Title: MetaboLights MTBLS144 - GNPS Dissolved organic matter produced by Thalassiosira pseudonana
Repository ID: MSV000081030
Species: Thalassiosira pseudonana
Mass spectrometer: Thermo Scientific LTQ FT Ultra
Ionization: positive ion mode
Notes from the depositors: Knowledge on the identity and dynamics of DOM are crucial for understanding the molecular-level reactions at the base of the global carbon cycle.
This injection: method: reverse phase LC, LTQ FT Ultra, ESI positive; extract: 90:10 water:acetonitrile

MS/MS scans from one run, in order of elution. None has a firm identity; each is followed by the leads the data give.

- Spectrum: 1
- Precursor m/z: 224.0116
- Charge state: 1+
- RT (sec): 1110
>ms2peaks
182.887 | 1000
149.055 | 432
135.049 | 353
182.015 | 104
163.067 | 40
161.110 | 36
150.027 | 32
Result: Reads as inorganic or metal-containing ion. A better scan would help confirm this.

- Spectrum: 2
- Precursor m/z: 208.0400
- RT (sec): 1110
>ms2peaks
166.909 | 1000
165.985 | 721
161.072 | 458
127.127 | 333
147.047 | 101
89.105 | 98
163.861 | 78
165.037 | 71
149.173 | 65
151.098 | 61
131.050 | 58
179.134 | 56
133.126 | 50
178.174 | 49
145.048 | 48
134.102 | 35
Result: Reads as inorganic or metal-containing ion. A better scan would help confirm this.

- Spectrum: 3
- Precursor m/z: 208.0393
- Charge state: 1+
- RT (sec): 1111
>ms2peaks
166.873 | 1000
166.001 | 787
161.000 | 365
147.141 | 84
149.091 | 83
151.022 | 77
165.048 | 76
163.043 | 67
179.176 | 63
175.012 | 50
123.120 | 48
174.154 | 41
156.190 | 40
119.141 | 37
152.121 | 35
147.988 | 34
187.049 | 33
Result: Reads as inorganic or metal-containing ion. A better scan would help confirm this.

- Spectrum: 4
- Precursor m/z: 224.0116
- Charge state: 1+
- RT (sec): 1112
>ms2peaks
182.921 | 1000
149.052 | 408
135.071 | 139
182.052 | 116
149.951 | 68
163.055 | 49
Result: Reads as inorganic or metal-containing ion. A better scan would help confirm this.

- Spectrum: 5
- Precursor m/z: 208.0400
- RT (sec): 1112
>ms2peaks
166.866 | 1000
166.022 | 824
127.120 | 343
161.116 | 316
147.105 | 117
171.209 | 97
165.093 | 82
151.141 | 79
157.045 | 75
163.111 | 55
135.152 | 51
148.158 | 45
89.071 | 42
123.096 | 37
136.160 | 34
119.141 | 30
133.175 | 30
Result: Reads as inorganic or metal-containing ion. A better scan would help confirm this.

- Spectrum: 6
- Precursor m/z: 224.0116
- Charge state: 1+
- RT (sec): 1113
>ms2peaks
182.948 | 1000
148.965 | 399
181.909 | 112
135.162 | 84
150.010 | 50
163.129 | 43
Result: Reads as inorganic or metal-containing ion. A better scan would help confirm this.

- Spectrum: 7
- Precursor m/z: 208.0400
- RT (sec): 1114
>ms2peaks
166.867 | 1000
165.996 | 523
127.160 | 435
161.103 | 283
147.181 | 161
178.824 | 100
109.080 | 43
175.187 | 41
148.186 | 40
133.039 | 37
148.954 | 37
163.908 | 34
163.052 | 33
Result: Reads as inorganic or metal-containing ion. A better scan would help confirm this.

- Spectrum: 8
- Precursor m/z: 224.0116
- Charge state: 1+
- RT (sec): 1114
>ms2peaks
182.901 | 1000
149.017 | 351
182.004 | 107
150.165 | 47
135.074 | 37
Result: Reads as inorganic or metal-containing ion. A better scan would help confirm this.

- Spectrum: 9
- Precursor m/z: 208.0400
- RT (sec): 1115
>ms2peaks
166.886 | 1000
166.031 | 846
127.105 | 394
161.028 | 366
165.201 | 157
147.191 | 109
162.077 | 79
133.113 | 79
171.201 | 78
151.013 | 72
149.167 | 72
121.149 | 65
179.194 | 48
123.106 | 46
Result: Reads as inorganic or metal-containing ion. A better scan would help confirm this.

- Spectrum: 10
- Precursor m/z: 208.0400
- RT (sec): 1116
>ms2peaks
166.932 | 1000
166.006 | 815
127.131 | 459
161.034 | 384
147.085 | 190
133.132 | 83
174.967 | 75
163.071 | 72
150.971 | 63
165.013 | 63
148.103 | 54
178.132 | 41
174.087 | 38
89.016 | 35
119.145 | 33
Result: Reads as inorganic or metal-containing ion. A better scan would help confirm this.

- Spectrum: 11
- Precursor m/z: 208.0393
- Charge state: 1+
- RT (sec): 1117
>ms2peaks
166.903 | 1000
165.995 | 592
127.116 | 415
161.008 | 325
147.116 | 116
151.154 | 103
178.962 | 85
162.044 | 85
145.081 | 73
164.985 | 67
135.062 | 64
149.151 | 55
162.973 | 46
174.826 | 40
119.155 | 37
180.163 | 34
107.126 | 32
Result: Reads as inorganic or metal-containing ion. A better scan would help confirm this.

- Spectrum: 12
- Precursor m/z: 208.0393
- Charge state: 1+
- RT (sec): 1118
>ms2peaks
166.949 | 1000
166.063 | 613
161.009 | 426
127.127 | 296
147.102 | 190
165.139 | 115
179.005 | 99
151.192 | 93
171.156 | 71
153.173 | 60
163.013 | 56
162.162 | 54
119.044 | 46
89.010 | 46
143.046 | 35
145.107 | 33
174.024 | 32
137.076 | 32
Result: Reads as inorganic or metal-containing ion. A better scan would help confirm this.

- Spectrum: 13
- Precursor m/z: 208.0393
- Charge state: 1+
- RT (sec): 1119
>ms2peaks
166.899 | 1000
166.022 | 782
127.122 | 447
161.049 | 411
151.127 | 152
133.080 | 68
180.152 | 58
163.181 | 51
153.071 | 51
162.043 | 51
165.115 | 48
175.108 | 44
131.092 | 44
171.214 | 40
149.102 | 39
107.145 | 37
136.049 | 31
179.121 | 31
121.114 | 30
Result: Reads as inorganic or metal-containing ion. A better scan would help confirm this.

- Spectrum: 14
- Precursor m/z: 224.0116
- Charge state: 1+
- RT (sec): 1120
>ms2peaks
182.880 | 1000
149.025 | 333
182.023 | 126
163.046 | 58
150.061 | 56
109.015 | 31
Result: Reads as inorganic or metal-containing ion. A better scan would help confirm this.

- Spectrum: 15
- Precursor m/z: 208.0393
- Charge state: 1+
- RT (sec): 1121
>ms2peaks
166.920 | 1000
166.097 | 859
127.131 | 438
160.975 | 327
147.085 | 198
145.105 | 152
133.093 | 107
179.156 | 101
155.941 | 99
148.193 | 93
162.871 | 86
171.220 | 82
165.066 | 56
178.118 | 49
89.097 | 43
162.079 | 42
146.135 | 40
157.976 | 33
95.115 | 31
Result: Reads as inorganic or metal-containing ion. A better scan would help confirm this.
